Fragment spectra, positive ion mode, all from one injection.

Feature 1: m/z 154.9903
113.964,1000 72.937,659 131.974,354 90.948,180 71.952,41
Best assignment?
Reads as inorganic or metal-containing ion. Confidence 0.80. Retention time: 2.5 min.

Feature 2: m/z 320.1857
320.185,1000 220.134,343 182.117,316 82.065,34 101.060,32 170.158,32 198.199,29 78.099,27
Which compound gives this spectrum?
Likely formula C18H25NO4 ([M+H]+, ion C18H26NO4+). This scan alone may not settle the call. Confidence 0.80. Retention time: 2.5 min.
Peak formulas, by exact mass: m/z 82.065 C5H8N+; m/z 101.060 C5H9O2+; m/z 182.117 C10H16NO2+; m/z 220.134 C13H18NO2+; m/z 320.185 C18H26NO4+ (precursor)
Ranked candidates for C18H25NO4 [M+H]+: 0.09 Cc1ccc(CC2(C(=O)O)CCCN2C(=O)OC(C)(C)C)cc1; 0.04 CC(C)(C)OC(=O)N1CCCCC1C(C(=O)O)c1ccccc1; 0.87 none of these

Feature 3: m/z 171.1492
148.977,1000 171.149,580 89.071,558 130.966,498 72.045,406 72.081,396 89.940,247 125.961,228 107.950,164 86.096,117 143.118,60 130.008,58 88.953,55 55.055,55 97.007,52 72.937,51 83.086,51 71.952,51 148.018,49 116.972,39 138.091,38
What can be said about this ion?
Tentative composition C9H19N2O+. Retention time: 2.6 min.

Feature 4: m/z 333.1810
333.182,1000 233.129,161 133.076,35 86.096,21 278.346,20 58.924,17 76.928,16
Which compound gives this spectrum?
Likely formula C18H24N2O4 ([M+H]+, ion C18H25N2O4+). This scan alone may not settle the call. Confidence 0.71. Retention time: 2.6 min.
Peak formulas, by exact mass: m/z 86.096 C5H12N+; m/z 133.076 C8H9N2+; m/z 233.129 C13H17N2O2+; m/z 333.182 C18H25N2O4+ (precursor)

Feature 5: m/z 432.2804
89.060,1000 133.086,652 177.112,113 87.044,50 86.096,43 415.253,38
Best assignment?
[M+NH4]+ of C18H38O10, probably Nonaethylene glycol, OCCOCCOCCOCCOCCOCCOCCOCCOCCO. Likely class: Organooxygen compounds. Confidence 0.87. Retention time: 2.6 min.
Peak formulas, by exact mass: m/z 87.044 C4H7O2+; m/z 89.060 C4H9O2+; m/z 133.086 C6H13O3+; m/z 177.112 C8H17O4+
Ranked candidates for C18H38O10 [M+NH4]+: 0.87 Nonaethylene glycol, OCCOCCOCCOCCOCCOCCOCCOCCOCCO; 0.13 none of these

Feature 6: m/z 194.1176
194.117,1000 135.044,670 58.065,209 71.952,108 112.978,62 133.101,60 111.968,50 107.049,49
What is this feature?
Tentatively (4-carboxyphenyl)methyl-trimethylazanium, C[N+](C)(C)Cc1ccc(C(=O)O)cc1 (C11H16NO2, [M]+). Confidence 0.57. Retention time: 2.6 min.
Peak formulas, by exact mass: m/z 58.065 C3H8N+; m/z 107.049 C7H7O+; m/z 133.101 C10H13+; m/z 135.044 C8H7O2+; m/z 194.117 C11H16NO2+ (precursor)
Ranked candidates for C11H16NO2 [M]+: 0.57 (4-carboxyphenyl)methyl-trimethylazanium, C[N+](C)(C)Cc1ccc(C(=O)O)cc1; 0.06 (3-carboxyphenyl)methyl-trimethylazanium, C[N+](C)(C)Cc1cccc(C(=O)O)c1; 0.37 none of these

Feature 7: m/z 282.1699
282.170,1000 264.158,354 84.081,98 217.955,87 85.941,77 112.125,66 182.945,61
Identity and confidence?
Likely formula C15H23NO4 ([M+H]+, ion C15H24NO4+). Retention time: 2.6 min.

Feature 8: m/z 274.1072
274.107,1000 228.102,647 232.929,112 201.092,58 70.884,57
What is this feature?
Tentative composition C15H16NO4+. Confidence 0.77. Retention time: 2.6 min.
Peak formulas, by exact mass: m/z 201.092 C13H13O2+; m/z 228.102 C14H14NO2+; m/z 274.107 C15H16NO4+ (precursor)

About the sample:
Organism or sample type: Rattus
Mass spectrometer: Q Exactive
Preparation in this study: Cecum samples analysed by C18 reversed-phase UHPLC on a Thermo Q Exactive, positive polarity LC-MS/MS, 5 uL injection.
Material: cecum
Method: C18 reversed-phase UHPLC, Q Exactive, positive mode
Data set: SEED - Rat Cecum
